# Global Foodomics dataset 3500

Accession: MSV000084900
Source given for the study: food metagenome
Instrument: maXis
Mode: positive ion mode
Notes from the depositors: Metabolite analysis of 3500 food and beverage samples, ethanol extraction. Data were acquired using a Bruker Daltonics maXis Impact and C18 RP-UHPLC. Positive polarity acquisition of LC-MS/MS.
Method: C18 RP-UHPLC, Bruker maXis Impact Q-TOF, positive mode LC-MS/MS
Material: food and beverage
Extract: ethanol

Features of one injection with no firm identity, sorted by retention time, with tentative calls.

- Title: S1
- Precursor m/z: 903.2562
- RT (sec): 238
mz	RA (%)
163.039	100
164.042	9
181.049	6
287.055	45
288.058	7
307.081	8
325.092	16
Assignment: [M+H]+ of C42H46O22; a weak lead is CC1OC(Oc2cc(O)c3c(=O)c(OC4OC(COC(=O)C=Cc5ccc(O)c(O)c5)C(O)C(O)C4OC4OC(C)C(O)C(O)C4O)c(-c4ccc(O)cc4)oc3c2)C(O)C(O)C1O or something close to it. Likely class: Flavonoids. (p = 0.53).
Structure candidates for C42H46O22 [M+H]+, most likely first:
CC1OC(Oc2cc(O)c3c(=O)c(OC4OC(C)C(O)C(O)C4OC4OC(COC(=O)C=Cc5ccc(O)c(O)c5)C(O)C(O)C4O)c(-c4ccc(O)cc4)oc3c2)C(O)C(O)C1O: 0.24
CC1OC(Oc2cc(O)c3c(=O)c(OC4OC(COC(=O)C=Cc5ccc(O)c(O)c5)C(O)C(O)C4OC4OC(C)C(O)C(O)C4O)c(-c4ccc(O)cc4)oc3c2)C(O)C(O)C1O: 0.08
CC1OC(Oc2cc(O)c3c(=O)c(OC4OC(C)C(O)C(OC5OC(COC(=O)C=Cc6ccc(O)c(O)c6)C(O)C(O)C5O)C4O)c(-c4ccc(O)cc4)oc3c2)C(O)C(O)C1O: 0.07
not listed: 0.61
Peak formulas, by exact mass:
163.039: C9H7O3+
181.049: C9H9O4+
287.055: C15H11O6+
307.081: C15H15O7+
325.092: C15H17O8+

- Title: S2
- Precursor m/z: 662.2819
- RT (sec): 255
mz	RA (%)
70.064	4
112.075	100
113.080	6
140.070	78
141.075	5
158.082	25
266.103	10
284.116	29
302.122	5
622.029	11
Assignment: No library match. Formula: undetermined. By mass alone: 140.070 C7H10NO2+, 112.075 C6H10NO+.

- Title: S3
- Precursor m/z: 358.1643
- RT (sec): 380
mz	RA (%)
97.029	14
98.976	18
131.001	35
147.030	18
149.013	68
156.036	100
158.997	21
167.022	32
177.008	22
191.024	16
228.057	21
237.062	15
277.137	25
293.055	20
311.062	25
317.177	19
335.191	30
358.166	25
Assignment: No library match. Formula: undetermined.

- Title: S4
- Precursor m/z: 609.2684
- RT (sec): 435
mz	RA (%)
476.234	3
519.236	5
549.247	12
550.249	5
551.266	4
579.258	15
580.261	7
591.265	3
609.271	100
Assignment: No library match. Formula: undetermined. Losses from the precursor: CH2O to 579.258, C2H4O2 to 549.247.

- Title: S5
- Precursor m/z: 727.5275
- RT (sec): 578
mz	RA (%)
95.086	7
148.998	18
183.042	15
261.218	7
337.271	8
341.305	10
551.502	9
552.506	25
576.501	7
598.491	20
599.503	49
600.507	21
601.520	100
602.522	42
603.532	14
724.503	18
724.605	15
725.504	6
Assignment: Ion formula C41H76O8P+; adduct and structure open. This scan alone may not settle the call.

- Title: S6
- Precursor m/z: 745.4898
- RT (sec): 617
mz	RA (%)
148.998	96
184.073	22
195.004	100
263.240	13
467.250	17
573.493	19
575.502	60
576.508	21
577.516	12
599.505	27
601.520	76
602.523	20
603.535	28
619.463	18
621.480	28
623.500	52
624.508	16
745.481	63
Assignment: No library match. Formula: undetermined.

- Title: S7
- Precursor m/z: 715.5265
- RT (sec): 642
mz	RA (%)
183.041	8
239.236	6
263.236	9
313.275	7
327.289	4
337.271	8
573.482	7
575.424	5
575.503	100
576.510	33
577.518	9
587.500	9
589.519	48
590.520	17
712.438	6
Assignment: Ion formula probably C40H76O8P+. (p = 0.70).
Structure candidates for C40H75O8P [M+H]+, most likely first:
CCCCCC=CCC=CCCCCCCCC(=O)OC(COC(=O)CCCCCCCCCCCCCCCC)COP(=O)(O)OCC: 0.06
CCCCCC=CCC=CCCCCCCCC(=O)OC(COC(=O)CCCCCCCCCCCCCCC)COP(=O)(O)OCCC: 0.04
not listed: 0.90
Peak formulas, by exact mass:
183.041: C5H12O5P+
239.236: C16H31O+
263.236: C18H31O+
327.289: C20H39O3+
575.503: C37H67O4+
576.510: C37H68O4+•
577.518: C37H69O4+
589.519: C38H69O4+
